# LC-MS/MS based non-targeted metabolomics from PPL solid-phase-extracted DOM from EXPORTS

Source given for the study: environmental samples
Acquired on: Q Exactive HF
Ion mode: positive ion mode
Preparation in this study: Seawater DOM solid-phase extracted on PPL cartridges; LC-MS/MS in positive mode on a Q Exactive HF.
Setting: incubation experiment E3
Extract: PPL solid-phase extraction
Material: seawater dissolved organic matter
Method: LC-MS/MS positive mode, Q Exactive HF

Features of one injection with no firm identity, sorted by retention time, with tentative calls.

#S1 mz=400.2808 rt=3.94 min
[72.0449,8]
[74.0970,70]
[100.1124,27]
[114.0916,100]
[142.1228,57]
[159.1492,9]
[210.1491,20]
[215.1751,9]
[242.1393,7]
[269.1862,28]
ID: [M+H]+ of C20H37N3O5; a weak lead is 6-[6-(6-acetamidohexanoylamino)hexanoylamino]hexanoic acid, CC(=O)NCCCCCC(=O)NCCCCCC(=O)NCCCCCC(=O)O or something close to it. Likely class: Fatty Acyls.
Annotated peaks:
  m/z 72.0449 C3H6NO+
  m/z 74.0970 C4H12N+
  m/z 100.1124 C6H14N+
  m/z 114.0916 C6H12NO+
  m/z 142.1228 C8H16NO+
  m/z 159.1492 C8H19N2O+
  m/z 210.1491 C12H20NO2+
  m/z 215.1751 C11H23N2O2+
  m/z 242.1393 C12H20NO4+
  m/z 269.1862 C14H25N2O3+

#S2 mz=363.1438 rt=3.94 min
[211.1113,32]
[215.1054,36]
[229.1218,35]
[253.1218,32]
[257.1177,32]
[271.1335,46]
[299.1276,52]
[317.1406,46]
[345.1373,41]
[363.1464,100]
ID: Ion C19H23O7+, likely [M+H]+ of C19H22O7; structure open.
Annotated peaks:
  m/z 257.1177 C16H17O3+
  m/z 271.1335 C17H19O3+ (loss of C2H4O4)
  m/z 363.1464 C19H23O7+ (precursor)
Ranked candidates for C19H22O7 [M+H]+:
  Nagilactone C, CC(C)c1oc(=O)cc2c1C(O)C1OC(=O)C3(C)C(O)C4OC4C2(C)C13: 0.12
  something else: 0.88

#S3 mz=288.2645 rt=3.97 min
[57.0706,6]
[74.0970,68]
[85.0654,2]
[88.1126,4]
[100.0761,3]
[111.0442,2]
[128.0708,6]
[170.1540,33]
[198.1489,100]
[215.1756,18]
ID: Ranked ion formulas (unconfirmed): C15H34N3O2+, score 0.59. If right, neutral C15H33N3O2, [M+H]+. If C15H34N3O2+: fragments: 215.1756 C11H23N2O2+, 170.1540 C10H20NO+, 128.0708 C6H10NO2+, 88.1126 C5H14N+, 74.0970 C4H12N+, 57.0706 C4H9+.
